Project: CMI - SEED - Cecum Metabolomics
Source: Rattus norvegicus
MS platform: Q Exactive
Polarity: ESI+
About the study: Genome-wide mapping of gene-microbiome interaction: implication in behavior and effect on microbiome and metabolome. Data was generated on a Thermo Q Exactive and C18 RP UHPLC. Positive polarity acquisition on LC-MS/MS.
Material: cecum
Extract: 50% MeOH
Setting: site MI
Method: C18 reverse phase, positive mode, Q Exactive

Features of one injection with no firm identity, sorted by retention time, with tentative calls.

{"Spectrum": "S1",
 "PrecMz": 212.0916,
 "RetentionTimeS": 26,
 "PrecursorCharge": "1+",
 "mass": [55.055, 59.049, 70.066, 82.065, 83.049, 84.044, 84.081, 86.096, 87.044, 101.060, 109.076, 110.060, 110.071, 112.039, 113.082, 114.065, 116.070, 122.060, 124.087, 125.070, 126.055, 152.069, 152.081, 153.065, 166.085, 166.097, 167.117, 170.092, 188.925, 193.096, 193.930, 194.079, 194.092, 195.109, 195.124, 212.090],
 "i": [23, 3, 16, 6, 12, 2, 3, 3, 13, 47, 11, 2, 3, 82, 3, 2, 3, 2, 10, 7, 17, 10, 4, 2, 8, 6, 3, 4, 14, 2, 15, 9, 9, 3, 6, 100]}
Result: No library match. Candidate ion formulas, none certain: C10H14NO4+ (score 0.91, explains 52%). The first would be C10H13NO4 as [M+H]+. Under C10H14NO4+: assigned ions: 126.055 C6H8NO2+, 112.039 C5H6NO2+, 101.060 C5H9O2+, 87.044 C4H7O2+, 83.049 C5H7O+, 82.065 C5H8N+, 70.066 C4H8N+, 55.055 C4H7+. Losses from the precursor: C2H4O2 to 152.069, C5H7NO3 to 83.049.

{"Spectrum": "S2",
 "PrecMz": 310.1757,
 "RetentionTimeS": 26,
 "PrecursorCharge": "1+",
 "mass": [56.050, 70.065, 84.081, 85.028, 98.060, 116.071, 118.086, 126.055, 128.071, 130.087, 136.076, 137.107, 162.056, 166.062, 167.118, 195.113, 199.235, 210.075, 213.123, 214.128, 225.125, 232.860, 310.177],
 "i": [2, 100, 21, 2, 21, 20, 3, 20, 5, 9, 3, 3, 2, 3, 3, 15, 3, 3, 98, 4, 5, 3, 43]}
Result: Likely Pro-Pro-Pro, O=C(O)C1CCCN1C(=O)C1CCCN1C(=O)C1CCCN1 or a close isomer (C15H23N3O4, [M+H]+). Class: Polypeptides. (p = 0.78).
Assigned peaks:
- 70.065 C4H8N+
- 84.081 C5H10N+
- 98.060 C5H8NO+
- 116.071 C5H10NO2+
- 126.055 C6H8NO2+
- 128.071 C6H10NO2+
- 130.087 C6H12NO2+
- 195.113 C10H15N2O2+
- 213.123 C10H17N2O3+ (C5H7NO lost)
- 310.177 C15H24N3O4+ precursor
Chance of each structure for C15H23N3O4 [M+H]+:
- Pro-Pro-Pro, O=C(O)C1CCCN1C(=O)C1CCCN1C(=O)C1CCCN1: 78%
- other: 22%

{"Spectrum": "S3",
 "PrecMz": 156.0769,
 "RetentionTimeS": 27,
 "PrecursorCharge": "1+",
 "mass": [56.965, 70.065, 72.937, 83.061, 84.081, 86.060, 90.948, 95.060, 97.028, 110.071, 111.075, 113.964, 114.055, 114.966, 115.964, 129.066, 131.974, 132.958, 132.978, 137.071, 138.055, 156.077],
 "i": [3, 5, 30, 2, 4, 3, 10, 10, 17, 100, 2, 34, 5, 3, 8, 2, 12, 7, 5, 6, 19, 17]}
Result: [M+H]+ of C6H9N3O2, probably histidine, NC(Cc1c[nH]cn1)C(=O)O. Class: Carboxylic acids and derivatives. (p = 0.87).
Assigned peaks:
- 70.065 C4H8N+ (C2H2N2O2 lost)
- 84.081 C5H10N+ (CN2O2 lost)
- 95.060 C5H7N2+ (CH3NO2 lost)
- 97.028 C5H5O2+ (CH5N3 lost)
- 110.071 C5H8N3+ histidine immonium
- 114.055 C5H8NO2+ (CH2N2 lost)
- 156.077 C6H10N3O2+ precursor
Chance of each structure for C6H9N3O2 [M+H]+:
- histidine, NC(Cc1c[nH]cn1)C(=O)O: 87%
- other: 13%

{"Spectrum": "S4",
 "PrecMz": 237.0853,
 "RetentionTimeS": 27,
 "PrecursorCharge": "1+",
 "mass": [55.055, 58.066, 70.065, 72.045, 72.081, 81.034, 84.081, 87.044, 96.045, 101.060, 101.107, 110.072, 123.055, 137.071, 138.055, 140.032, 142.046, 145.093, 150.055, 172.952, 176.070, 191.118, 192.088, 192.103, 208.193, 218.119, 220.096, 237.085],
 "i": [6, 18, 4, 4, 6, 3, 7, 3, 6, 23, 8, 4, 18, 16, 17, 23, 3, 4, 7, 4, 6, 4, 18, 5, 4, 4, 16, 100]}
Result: Best ion formula, uncertain: C9H14N2NaO4+. Class: Carboxylic acids and derivatives. (p = 0.70).
Assigned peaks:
- 55.055 C4H7+
- 58.066 C3H8N+
- 70.065 C4H8N+
- 72.045 C3H6NO+
- 72.081 C4H10N+
- 81.034 C5H5O+
- 84.081 C5H10N+
- 87.044 C4H7O2+
- 96.045 C5H6NO+
- 101.060 C5H9O2+
- 101.107 C5H13N2+
- 123.055 C6H7N2O+
- 137.071 C7H9N2O+
- 138.055 C7H8NO2+ (C2H6NNaO2 lost)
- 140.032 C4H7NNaO3+ (C5H7NO lost)
- 150.055 C8H8NO2+ (CH6NNaO2 lost)
- 237.085 C9H14N2NaO4+ precursor

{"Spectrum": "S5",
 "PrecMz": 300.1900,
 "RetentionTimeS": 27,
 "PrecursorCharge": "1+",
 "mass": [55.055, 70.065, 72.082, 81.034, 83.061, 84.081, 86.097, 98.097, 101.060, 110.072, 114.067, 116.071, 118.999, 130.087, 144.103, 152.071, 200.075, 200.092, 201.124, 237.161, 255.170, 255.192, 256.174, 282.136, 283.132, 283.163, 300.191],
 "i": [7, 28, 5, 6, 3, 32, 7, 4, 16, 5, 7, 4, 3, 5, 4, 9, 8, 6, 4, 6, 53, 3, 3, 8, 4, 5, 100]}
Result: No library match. Formula: undetermined. Small ions: 130.087 C6H12NO2+, 116.071 C5H10NO2+, 86.097 C5H12N+, 84.081 C5H10N+, 81.034 C5H5O+, 70.065 C4H8N+. Possible markers: 84.081 (lysine or pipecolate immonium), 70.065 (proline immonium).

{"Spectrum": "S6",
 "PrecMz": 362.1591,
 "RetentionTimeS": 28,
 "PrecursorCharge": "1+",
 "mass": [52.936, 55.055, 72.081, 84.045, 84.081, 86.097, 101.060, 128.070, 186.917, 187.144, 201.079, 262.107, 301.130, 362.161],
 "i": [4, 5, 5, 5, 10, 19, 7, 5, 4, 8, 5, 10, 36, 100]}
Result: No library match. Formula: undetermined. Small ions: 101.060 C5H9O2+, 86.097 C5H12N+, 84.081 C5H10N+, 84.045 C4H6NO+, 72.081 C4H10N+, 55.055 C4H7+. Possible markers: 86.097 (leucine or isoleucine immonium), 84.081 (lysine or pipecolate immonium).

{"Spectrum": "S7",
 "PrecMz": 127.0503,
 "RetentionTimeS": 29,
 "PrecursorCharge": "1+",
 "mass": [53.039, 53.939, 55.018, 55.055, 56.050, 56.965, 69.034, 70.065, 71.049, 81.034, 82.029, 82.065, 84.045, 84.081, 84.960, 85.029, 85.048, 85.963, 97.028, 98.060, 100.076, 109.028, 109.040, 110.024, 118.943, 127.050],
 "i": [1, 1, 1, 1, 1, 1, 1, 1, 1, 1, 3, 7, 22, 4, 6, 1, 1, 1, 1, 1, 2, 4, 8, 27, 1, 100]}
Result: [M+H]+ of C5H6N2O2, probably Thymine, Cc1cnc(O)nc1O. Class: Diazines. (p = 0.87).
Assigned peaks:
- 53.039 C4H5+ (CH2N2O2 lost)
- 56.050 C3H6N+ (C2HNO2 lost)
- 71.049 C4H7O+ (CN2O lost)
- 82.029 C4H4NO+ (CH3NO lost)
- 84.045 C4H6NO+ (HNCO lost)
- 109.040 C5H5N2O+ (H2O lost)
- 110.024 C5H4NO2+ (NH3 lost)
- 127.050 C5H7N2O2+ precursor
Chance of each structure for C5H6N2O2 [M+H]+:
- Thymine, Cc1cnc(O)nc1O: 87%
- other: 13%

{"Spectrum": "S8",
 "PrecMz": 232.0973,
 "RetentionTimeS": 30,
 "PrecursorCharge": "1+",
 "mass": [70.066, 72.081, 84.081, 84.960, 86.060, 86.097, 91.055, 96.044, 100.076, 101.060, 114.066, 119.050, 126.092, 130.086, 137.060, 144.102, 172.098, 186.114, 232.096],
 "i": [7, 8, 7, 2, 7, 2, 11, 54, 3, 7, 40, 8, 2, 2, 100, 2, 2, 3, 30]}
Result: Best ion formula, uncertain: C13H14NO3+. (p = 0.58).
Assigned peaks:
- 70.066 C4H8N+
- 84.081 C5H10N+
- 86.060 C4H8NO+
- 91.055 C7H7+
- 96.044 C5H6NO+
- 101.060 C5H9O2+
- 119.050 C8H7O+
- 137.060 C8H9O2+ (C5H5NO lost)
- 232.096 C13H14NO3+ precursor
Chance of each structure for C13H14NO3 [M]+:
- Oc1ccc[n+](CCc2ccc(O)c(O)c2)c1 (in silico): 18%
- other: 82%

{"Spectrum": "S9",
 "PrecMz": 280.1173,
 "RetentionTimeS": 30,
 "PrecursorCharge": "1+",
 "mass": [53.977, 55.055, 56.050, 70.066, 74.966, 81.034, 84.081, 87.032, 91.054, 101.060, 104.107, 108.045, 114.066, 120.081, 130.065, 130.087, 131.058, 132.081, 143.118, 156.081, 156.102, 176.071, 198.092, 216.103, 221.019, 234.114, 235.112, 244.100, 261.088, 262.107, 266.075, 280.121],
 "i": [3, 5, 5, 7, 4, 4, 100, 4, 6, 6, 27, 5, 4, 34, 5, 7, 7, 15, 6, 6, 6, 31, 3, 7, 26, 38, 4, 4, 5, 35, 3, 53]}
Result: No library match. Formula: undetermined. Losses from the precursor: H2O to 262.107. Small ions: 156.102 C8H14NO2+, 156.081 C11H10N+, 143.118 C7H15N2O+, 132.081 C9H10N+, 130.087 C6H12NO2+, 120.081 C8H10N+, 104.107 C5H14NO+, 101.060 C5H9O2+, 91.054 C7H7+, 84.081 C5H10N+, 70.066 C4H8N+. Possible markers: 120.081 (phenylalanine immonium), 104.107 (choline), 84.081 (lysine or pipecolate immonium).

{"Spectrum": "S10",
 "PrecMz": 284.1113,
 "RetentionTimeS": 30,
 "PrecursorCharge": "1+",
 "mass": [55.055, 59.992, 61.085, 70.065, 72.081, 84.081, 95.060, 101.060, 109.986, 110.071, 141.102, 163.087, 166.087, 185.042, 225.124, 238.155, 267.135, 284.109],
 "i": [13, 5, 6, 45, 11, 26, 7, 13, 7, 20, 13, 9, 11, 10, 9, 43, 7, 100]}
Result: Ion C11H19NNaO6+, likely [M+Na]+ of C11H19NO6; structure open. A better scan would help confirm this. (p = 0.83).
Assigned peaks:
- 55.055 C4H7+
- 70.065 C4H8N+
- 72.081 C4H10N+
- 84.081 C5H10N+
- 101.060 C5H9O2+
- 109.986 C2HNNaO3+
- 166.087 C9H12NO2+
- 185.042 C6H10NaO5+ (C5H9NO lost)
- 284.109 C11H19NNaO6+ precursor

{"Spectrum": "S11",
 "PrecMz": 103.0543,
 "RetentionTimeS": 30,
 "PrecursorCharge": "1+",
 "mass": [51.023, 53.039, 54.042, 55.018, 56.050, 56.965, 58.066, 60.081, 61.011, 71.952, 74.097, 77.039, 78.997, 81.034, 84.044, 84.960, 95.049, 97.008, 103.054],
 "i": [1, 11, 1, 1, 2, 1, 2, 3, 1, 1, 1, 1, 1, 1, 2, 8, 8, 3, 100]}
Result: Composition C8H7+; not identified further. A better scan would help confirm this.

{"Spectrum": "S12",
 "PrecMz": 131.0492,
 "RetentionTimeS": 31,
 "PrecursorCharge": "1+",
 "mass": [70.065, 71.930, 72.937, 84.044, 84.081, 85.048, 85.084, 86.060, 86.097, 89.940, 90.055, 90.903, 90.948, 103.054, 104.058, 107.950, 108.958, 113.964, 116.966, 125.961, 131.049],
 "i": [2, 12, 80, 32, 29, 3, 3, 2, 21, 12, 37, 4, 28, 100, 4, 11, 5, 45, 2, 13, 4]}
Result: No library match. Formula: undetermined. Losses from the precursor: CO to 103.054. Small ions: 103.054 C8H7+, 84.081 C5H10N+. Possible markers: 84.081 (lysine or pipecolate immonium).

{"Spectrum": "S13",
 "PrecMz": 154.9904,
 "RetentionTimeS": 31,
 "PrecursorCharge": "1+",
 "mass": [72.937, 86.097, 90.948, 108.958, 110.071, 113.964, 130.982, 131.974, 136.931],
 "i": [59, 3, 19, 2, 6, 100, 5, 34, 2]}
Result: Reads as inorganic or metal-containing ion. (p = 0.80)

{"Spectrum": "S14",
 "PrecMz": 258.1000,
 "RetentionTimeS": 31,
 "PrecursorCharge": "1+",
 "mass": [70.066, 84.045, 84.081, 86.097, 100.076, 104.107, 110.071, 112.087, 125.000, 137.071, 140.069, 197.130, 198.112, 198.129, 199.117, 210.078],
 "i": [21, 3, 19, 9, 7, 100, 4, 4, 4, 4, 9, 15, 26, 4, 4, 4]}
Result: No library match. Candidate ion formulas, none certain: C11H17ClN3O2+ (score 0.20, explains 62%); C10H17N3O3P+ (score 0.15, explains 71%). Small ions: 104.107 C5H14NO+, 100.076 C5H10NO+, 86.097 C5H12N+, 84.081 C5H10N+, 70.066 C4H8N+. Possible markers: 104.107 (choline), 84.081 (lysine or pipecolate immonium), 70.066 (proline immonium).

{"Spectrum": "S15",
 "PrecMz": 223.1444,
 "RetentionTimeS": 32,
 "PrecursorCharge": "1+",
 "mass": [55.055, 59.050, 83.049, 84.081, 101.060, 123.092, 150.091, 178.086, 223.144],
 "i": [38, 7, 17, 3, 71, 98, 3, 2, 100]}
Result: Best ion formula, uncertain: C12H19N2O2+. (p = 0.84).
Assigned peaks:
- 55.055 C4H7+
- 59.050 C3H7O+
- 83.049 C5H7O+
- 101.060 C5H9O2+
- 123.092 C7H11N2+
- 223.144 C12H19N2O2+ precursor

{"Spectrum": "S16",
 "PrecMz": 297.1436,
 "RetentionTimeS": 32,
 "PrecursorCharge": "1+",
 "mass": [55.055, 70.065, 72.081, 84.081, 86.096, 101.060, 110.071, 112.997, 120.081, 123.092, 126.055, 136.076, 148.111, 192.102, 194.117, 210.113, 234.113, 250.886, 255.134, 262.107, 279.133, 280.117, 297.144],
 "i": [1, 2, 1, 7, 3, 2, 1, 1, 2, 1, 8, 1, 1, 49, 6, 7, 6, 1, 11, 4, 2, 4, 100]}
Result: Ion C14H21N2O5+, likely [M+H]+ of C14H20N2O5; structure open. Class: Carboxylic acids and derivatives. A better scan would help confirm this. (p = 0.89).
Assigned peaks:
- 70.065 C4H8N+
- 84.081 C5H10N+
- 86.096 C5H12N+
- 101.060 C5H9O2+
- 120.081 C8H10N+
- 126.055 C6H8NO2+
- 192.102 C11H14NO2+
- 194.117 C11H16NO2+
- 210.113 C11H16NO3+ (C3H5NO2 lost)
- 234.113 C13H16NO3+ (CH5NO2 lost)
- 255.134 C12H19N2O4+ (C2H2O lost)
- 262.107 C14H16NO4+ (H2O + NH3 lost)
- 280.117 C14H18NO5+ (NH3 lost)
- 297.144 C14H21N2O5+ precursor
Chance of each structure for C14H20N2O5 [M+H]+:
- CC(=O)NC(CCCCn1cc(O)c(=O)cc1C)C(=O)O (in silico): 6%
- CC(=O)NC(CCCCn1ccc(=O)c(O)c1C)C(=O)O (in silico): 4%
- CC(=O)NC(CCCCNCC(=O)c1ccco1)C(=O)O (in silico): 3%
- other: 87%
